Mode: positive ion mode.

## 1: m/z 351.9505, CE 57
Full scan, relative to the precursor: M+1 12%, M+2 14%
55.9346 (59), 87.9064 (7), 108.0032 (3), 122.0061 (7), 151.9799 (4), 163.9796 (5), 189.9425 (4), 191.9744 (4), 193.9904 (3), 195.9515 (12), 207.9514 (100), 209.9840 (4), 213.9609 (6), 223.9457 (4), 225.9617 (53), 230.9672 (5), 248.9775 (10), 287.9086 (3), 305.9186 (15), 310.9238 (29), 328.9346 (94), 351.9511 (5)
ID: Likely inorganic or metal-containing ion. (p = 0.65). tR 1.3 min.

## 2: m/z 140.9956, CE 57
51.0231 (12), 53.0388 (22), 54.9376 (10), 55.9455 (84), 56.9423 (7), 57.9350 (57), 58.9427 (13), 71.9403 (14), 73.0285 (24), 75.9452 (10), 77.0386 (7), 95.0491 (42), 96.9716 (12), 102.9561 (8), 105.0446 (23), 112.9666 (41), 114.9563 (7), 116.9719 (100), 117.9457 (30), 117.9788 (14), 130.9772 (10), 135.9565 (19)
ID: Likely inorganic or metal-containing ion. (p = 0.80) The spectrum may be mixed. tR 1.7 min.

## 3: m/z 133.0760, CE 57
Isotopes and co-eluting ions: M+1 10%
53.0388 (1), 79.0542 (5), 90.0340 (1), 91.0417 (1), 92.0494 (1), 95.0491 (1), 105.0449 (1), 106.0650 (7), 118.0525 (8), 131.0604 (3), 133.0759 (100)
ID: Likely 5-Methylbenzimidazole, Cc1ccc2nc[nH]c2c1 (C8H8N2, [M+H]+). (p = 0.71). tR 1.7 min.
Candidates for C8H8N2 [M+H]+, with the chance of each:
  5-Methylbenzimidazole, Cc1ccc2nc[nH]c2c1 (0.71)
  4-methyl-1H-benzimidazole, Cc1cccc2[nH]cnc12 (0.08)
  not listed (0.21)
Peaks:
  53.0388 C4H5+ loss of C4H4N2
  79.0542 C6H7+ loss of C2H2N2
  90.0340 C6H4N+ loss of C2H5N
  92.0494 C6H6N+ loss of C2H3N
  105.0449 C6H5N2+ loss of C2H4
  106.0650 C7H8N+ loss of HCN
  118.0525 C7H6N2+•
  133.0759 precursor

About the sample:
MS platform: Thermo Q Exactive HF hybrid Orbitrap
Run type: blank
Dataset: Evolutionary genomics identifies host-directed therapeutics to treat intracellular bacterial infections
